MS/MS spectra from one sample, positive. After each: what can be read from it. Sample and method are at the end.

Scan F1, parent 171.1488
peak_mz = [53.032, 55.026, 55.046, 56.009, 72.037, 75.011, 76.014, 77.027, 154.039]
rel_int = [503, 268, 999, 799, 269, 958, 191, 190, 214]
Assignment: Composition C9H19N2O+; not identified further. This scan alone may not settle the call. Much of the strong signal is not assigned to this ion. Observed at 91 s.

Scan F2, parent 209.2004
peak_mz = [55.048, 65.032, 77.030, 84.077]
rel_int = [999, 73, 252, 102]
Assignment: Composition C13H25N2+; not identified further. This scan alone may not settle the call. Much of the strong signal is not assigned to this ion. Observed at 91 s.

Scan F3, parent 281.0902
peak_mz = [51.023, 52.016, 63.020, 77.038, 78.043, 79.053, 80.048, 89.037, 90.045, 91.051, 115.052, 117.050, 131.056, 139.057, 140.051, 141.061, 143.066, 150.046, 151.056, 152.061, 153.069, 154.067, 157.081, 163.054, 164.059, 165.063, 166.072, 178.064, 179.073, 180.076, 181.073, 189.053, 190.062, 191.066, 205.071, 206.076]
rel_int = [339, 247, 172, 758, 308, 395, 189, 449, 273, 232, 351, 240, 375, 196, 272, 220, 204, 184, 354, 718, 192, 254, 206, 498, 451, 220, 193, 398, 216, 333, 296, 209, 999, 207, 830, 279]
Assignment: Ion C16H13N2O3+, likely [M+H]+ of C16H12N2O3; structure open. Observed at 95 s.

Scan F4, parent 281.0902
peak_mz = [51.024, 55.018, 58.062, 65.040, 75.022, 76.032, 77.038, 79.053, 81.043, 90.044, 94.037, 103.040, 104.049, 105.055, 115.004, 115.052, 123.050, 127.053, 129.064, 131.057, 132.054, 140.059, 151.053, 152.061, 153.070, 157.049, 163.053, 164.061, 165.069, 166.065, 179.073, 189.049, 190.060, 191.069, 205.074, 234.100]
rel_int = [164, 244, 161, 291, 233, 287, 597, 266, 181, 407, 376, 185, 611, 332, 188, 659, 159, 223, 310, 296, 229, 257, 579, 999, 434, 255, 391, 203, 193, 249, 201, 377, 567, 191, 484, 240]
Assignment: Ion C16H13N2O3+, likely [M+H]+ of C16H12N2O3; structure open. This scan alone may not settle the call. Observed at 96 s.
Fragment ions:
  51.024 = C4H3+
  55.018 = C3H3O+
  65.040 = C5H5+
  77.038 = C6H5+
  79.053 = C6H7+
  81.043 = C4H5N2+
  103.040 = C4H7O3+
  104.049 = C7H6N+
  127.053 = C10H7+
  151.053 = C12H7+
  153.070 = C12H9+
  163.053 = C13H7+
  165.069 = C13H9+
  166.065 = C12H8N+
  205.074 = C14H9N2+

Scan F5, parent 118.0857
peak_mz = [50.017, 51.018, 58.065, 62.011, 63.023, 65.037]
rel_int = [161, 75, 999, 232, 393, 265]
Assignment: Tentative composition C5H12NO2+. Observed at 97 s.
Fragment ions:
  58.065 = C3H8N+
  65.037 = C5H5+

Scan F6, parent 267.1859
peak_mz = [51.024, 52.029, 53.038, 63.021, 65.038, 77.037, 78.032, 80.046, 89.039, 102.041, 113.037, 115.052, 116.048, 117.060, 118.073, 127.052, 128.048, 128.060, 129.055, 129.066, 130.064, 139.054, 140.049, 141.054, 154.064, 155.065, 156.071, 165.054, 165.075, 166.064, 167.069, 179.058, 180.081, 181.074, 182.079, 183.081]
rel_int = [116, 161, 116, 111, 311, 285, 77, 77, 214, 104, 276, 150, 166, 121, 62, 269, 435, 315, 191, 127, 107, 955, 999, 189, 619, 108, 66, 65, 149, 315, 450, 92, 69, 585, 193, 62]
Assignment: Likely calcium adduct ion: CaC14H29NO+. Observed at 99 s.

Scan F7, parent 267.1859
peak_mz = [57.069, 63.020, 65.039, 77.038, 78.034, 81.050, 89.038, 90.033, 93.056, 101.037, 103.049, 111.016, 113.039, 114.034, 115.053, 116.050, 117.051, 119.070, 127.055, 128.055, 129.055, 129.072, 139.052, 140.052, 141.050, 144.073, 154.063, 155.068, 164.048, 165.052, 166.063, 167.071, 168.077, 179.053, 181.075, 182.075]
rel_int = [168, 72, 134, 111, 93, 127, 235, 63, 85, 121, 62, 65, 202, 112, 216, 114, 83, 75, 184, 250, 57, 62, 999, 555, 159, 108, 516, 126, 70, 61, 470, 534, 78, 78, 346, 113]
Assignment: Likely calcium adduct ion: CaC14H29NO+. Observed at 100 s.

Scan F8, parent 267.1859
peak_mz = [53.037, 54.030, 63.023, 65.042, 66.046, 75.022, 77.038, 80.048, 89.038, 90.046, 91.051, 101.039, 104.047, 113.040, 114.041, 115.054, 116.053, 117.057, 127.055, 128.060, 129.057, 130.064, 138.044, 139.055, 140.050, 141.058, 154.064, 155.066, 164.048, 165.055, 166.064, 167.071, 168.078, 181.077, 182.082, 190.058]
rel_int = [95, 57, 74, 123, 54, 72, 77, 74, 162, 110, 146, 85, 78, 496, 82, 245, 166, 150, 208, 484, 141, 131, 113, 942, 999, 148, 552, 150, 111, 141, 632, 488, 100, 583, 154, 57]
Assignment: Likely calcium adduct ion: CaC14H29NO+. Observed at 100 s.

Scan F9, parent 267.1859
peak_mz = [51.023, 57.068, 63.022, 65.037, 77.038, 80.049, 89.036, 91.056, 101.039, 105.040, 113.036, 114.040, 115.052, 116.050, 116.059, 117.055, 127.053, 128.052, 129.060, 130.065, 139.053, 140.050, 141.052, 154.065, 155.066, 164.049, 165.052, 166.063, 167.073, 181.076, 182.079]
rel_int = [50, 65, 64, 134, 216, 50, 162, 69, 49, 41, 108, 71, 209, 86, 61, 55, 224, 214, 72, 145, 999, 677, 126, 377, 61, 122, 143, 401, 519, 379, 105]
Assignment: Likely calcium adduct ion: CaC14H29NO+. Observed at 101 s.

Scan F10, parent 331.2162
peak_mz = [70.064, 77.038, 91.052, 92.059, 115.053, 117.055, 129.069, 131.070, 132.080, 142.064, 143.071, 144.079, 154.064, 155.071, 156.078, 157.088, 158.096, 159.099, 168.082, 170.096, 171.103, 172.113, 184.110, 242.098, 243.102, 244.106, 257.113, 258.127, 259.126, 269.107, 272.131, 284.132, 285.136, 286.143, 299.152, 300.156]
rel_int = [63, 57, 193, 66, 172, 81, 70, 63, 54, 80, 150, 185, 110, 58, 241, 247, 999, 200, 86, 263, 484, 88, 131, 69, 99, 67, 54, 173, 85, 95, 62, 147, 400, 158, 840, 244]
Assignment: [M]+ of C23H27N2; best candidate, uncertain: CN1C(=CC2=[N+](C)c3ccccc3C2(C)C)C(C)(C)c2ccccc21. Observed at 101 s.
Structure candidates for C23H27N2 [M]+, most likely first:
  CN1C(=CC2=[N+](C)c3ccccc3C2(C)C)C(C)(C)c2ccccc21 (0.60)
  other (0.40)
Fragment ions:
  70.064 = C4H8N+
  77.038 = C6H5+
  115.053 = C9H7+
  129.069 = C10H9+
  132.080 = C9H10N+
  142.064 = C10H8N+
  144.079 = C10H10N+
  154.064 = C11H8N+
  158.096 = C11H12N+
  168.082 = C12H10N+
  170.096 = C12H12N+
  184.110 = C13H14N+
  258.127 = C19H16N+

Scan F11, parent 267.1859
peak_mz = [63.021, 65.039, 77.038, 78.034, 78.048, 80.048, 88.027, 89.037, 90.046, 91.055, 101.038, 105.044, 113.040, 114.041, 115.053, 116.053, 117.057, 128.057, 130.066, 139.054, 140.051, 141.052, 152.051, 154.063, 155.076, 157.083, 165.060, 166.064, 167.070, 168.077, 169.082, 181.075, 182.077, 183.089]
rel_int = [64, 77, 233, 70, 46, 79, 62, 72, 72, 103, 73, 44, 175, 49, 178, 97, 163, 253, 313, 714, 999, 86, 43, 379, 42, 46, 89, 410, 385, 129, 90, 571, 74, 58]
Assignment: Likely calcium adduct ion: CaC14H29NO+. Observed at 103 s.

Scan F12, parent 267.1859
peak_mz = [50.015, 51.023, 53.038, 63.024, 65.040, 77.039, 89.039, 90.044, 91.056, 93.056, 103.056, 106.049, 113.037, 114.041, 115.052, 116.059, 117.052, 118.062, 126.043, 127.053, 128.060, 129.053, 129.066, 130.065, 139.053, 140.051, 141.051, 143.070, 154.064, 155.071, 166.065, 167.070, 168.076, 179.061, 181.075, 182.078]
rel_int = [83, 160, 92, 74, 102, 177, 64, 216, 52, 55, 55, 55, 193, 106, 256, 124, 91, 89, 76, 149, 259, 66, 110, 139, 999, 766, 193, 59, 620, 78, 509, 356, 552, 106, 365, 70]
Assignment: Likely calcium adduct ion: CaC14H29NO+. Observed at 103 s.

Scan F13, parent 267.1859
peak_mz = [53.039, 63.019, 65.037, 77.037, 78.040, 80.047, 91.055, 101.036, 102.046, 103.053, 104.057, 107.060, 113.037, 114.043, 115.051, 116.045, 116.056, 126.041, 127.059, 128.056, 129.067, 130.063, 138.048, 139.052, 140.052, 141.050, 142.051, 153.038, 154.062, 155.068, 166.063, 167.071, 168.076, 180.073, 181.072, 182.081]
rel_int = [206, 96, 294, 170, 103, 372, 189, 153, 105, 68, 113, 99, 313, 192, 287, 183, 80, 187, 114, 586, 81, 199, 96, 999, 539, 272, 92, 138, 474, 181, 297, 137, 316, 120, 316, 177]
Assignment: Likely calcium adduct ion: CaC14H29NO+. Observed at 103 s.

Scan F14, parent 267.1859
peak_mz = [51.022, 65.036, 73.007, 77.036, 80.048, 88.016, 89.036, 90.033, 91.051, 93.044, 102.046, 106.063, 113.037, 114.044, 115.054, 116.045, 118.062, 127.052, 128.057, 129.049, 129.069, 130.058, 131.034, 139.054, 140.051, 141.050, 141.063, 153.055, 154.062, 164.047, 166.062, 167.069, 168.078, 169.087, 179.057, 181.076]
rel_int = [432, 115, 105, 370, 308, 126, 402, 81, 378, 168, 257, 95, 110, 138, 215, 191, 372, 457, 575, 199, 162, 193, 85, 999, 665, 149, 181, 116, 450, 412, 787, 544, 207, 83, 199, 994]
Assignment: Likely calcium adduct ion: CaC14H29NO+. Observed at 104 s.

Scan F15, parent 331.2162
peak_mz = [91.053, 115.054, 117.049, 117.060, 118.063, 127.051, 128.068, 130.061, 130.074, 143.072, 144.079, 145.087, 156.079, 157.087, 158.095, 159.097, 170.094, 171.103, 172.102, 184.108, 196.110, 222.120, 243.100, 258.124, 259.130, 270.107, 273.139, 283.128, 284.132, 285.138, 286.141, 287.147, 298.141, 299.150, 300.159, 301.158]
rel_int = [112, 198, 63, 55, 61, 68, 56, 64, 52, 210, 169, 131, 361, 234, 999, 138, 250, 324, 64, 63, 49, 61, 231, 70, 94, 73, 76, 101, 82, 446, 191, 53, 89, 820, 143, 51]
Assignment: [M]+ of C23H27N2; best candidate, uncertain: CN1C(=CC2=[N+](C)c3ccccc3C2(C)C)C(C)(C)c2ccccc21. Observed at 104 s.
Structure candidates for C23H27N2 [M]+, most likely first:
  CN1C(=CC2=[N+](C)c3ccccc3C2(C)C)C(C)(C)c2ccccc21 (0.59)
  other (0.41)
Fragment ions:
  91.053 = C7H7+
  115.054 = C9H7+
  118.063 = C8H8N+
  156.079 = C11H10N+
  158.095 = C11H12N+
  170.094 = C12H12N+
  196.110 = C14H14N+
  273.139 = C19H17N2+

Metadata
Organism or sample type: Antarctic bacteria
Instrument: Agilent QTOF
Sample metadata: medium: ISP4; treatment: sodium nitroprusside (SNP)
Data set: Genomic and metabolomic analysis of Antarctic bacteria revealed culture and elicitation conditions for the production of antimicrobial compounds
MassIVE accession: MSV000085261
